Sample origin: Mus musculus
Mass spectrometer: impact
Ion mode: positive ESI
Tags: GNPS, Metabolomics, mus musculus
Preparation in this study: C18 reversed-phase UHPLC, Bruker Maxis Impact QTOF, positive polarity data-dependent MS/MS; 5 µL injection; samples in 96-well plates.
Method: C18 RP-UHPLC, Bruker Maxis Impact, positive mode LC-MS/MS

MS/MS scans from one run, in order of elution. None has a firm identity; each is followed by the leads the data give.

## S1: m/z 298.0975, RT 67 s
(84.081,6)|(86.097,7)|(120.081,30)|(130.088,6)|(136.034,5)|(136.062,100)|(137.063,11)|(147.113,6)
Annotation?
[M+H]+ of C11H15N5O3S; probably 5'-methylthioadenosine, CSCC1OC(n2cnc3c(N)ncnc32)C(O)C1O or a near isomer. (p = 0.74).
Structure candidates for C11H15N5O3S [M+H]+, most likely first: 5'-methylthioadenosine, CSCC1OC(n2cnc3c(N)ncnc32)C(O)C1O, p=38%; not listed, p=62%
Peaks: m/z 84.081 C5H10N+; m/z 86.097 C5H12N+; m/z 136.062 C5H6N5+

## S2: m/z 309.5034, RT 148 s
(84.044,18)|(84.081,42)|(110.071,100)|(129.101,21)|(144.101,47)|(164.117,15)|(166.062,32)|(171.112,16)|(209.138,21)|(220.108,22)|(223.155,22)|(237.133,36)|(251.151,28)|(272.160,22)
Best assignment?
Small ions: 84.081 C5H10N+, 84.044 C4H6NO+. Often a marker: 84.081 (lysine or pipecolate immonium), 84.044 (glutamate or glutamine fragment); isomers are possible.

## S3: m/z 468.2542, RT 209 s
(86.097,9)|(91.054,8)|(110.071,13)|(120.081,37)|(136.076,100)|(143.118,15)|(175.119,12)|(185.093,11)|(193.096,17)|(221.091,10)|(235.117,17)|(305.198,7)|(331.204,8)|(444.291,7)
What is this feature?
Small ions: 143.118 C7H15N2O+, 91.054 C7H7+, 86.097 C5H12N+.

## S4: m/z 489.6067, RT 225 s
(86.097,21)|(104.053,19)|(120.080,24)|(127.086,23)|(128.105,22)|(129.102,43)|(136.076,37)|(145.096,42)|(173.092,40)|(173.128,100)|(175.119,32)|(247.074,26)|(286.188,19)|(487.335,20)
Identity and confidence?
Small ions: 145.096 C6H13N2O2+, 129.102 C6H13N2O+, 86.097 C5H12N+. Often a marker: 86.097 (leucine or isoleucine immonium); isomers are possible.
